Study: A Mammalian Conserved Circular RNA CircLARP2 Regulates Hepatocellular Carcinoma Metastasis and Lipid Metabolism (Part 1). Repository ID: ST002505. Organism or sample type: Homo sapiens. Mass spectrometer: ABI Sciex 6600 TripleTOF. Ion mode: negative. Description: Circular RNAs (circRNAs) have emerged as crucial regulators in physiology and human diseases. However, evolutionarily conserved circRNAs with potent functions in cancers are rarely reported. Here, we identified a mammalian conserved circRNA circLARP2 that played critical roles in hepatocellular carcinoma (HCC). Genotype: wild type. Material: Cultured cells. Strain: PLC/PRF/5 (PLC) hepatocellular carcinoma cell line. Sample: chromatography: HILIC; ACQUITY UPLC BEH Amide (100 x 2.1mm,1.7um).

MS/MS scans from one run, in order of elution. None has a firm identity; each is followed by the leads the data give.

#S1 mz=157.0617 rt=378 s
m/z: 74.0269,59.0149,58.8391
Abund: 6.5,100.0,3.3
label: -,C2H3O2- (C4H6N2O lost),-
Assignment: Tentative composition C6H9N2O3-. This scan alone may not settle the call. (p = 0.88) The spectrum may be mixed.
Possible structures for C6H10N2O3 [M-H]- (probability): 0.21 5-hydroxyectoine, CC1=NC(C(=O)O)C(O)CN1 | 0.08 5-hydroxyiminopiperidine-2-carboxylic acid, O=C(O)C1CCC(=NO)CN1 | 0.05 2-(3-oxopiperazin-2-yl)acetic acid, O=C(O)CC1NCCNC1=O | 0.66 other

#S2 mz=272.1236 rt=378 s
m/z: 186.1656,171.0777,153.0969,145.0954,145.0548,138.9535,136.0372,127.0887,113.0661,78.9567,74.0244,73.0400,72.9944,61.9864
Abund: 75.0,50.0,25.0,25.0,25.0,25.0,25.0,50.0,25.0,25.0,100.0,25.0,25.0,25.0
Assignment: Small ions: 127.0887 C6H11N2O-, 74.0244 C2H4NO2-, 73.0400 C2H5N2O-, 72.9944 C2HO3-. Possible markers: 74.0244 (glycinate). No confident formula. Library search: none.

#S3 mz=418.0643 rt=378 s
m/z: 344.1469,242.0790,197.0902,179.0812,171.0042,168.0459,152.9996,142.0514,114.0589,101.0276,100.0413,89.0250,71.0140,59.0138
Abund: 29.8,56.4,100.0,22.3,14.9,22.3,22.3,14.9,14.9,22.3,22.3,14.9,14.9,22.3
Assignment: Small ions: 142.0514 C6H8NO3-, 100.0413 C4H6NO2-, 89.0250 C3H5O3-, 71.0140 C3H3O2-, 59.0138 C2H3O2-. No confident formula. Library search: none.

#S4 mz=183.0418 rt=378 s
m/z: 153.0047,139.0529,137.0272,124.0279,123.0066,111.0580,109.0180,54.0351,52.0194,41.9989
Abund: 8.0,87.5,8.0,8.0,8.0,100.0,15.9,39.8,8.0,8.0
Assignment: Tentative composition C7H7N2O4-. This scan alone may not settle the call.

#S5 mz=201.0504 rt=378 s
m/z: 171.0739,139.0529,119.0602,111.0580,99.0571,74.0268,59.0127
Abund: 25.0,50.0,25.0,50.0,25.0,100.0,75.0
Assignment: Tentative composition C7H9N2O5-. Another ion of the same compound would help confirm this. Much of the strong signal is not assigned to this ion.

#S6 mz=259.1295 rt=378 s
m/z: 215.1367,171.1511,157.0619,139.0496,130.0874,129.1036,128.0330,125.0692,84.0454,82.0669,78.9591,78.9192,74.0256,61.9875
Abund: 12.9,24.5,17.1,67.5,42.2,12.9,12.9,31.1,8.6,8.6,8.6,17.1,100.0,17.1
label: -,C9H19N2O- (C2O4 lost),C6H9N2O3-,-,C6H12NO2-,C6H13N2O-,-,-,C4H6NO-,C5H8N-,-,-,C2H4NO2-,-
Assignment: Tentative composition C11H19N2O5-. Class: Carboxylic acids and derivatives. This scan alone may not settle the call. (p = 0.80)

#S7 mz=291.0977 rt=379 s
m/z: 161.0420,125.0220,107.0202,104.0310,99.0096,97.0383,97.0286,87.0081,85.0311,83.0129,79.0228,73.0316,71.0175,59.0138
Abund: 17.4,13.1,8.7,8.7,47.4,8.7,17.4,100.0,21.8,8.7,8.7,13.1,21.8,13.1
label: -,-,-,-,C4H3O3-,-,C5H5O2-,C3H3O3-,-,C4H3O2-,-,-,-,C2H3O2-
Assignment: [M-H-H2O]- of C14H18N2O6; a weak lead is Glutamyltyrosine, NC(CCC(=O)NC(Cc1ccc(O)cc1)C(=O)O)C(=O)O or something close to it. Another ion of the same compound would help confirm this. (p = 0.55)

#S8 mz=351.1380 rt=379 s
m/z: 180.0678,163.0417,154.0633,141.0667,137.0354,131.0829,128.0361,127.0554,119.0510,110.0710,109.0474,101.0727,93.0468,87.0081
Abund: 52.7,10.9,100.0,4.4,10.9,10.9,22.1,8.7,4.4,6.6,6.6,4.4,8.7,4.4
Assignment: Small ions: 127.0554 C10H7-. Tentative formulas, best first: C17H23N2O4S- 0.50. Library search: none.

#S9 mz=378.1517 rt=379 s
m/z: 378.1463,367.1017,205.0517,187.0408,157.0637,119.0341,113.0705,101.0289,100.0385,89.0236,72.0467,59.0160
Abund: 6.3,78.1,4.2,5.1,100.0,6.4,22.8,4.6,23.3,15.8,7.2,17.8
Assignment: Tentative composition C14H24N3O9-.

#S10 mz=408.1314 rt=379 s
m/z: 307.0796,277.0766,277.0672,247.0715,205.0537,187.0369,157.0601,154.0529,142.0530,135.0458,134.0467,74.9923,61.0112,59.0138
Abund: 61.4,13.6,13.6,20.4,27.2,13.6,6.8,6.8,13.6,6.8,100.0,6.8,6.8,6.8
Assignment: Neutral losses: C8H13NO5 to 205.0537. Small ions: 59.0138 C2H3O2-. No confident formula. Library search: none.

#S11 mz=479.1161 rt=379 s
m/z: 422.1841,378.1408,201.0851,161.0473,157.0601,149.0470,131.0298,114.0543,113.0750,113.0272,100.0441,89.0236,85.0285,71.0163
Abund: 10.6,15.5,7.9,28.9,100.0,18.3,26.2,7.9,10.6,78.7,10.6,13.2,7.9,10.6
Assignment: Tentative composition C16H28ClO14-. Another ion of the same compound would help confirm this. Much of the strong signal is not assigned to this ion.

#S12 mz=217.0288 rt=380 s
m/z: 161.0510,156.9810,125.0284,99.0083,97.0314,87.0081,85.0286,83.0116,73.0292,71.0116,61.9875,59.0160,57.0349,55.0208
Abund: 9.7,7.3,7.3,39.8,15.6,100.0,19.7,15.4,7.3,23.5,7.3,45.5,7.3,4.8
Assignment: Small ions: 87.0081 C3H3O3-, 73.0292 C3H5O2-, 57.0349 C3H5O-. No confident formula. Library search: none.

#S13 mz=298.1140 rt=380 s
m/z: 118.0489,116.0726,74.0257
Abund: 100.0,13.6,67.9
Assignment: Likely formula C9H19NO7 ([M+HCOO]-, ion C10H20NO9-).

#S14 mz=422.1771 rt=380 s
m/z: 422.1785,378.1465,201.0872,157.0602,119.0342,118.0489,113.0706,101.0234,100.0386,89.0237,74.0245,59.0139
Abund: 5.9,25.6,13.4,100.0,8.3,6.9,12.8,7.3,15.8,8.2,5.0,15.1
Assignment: Small ions: 89.0237 C3H5O3-, 59.0139 C2H3O2-. No confident formula. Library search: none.

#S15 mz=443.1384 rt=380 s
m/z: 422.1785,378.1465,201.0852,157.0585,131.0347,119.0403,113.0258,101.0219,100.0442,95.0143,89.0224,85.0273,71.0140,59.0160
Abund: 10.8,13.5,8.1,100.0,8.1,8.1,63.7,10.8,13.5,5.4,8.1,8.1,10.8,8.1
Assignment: Tentative composition C16H27O14-. This scan alone may not settle the call. Much of the strong signal is not assigned to this ion.
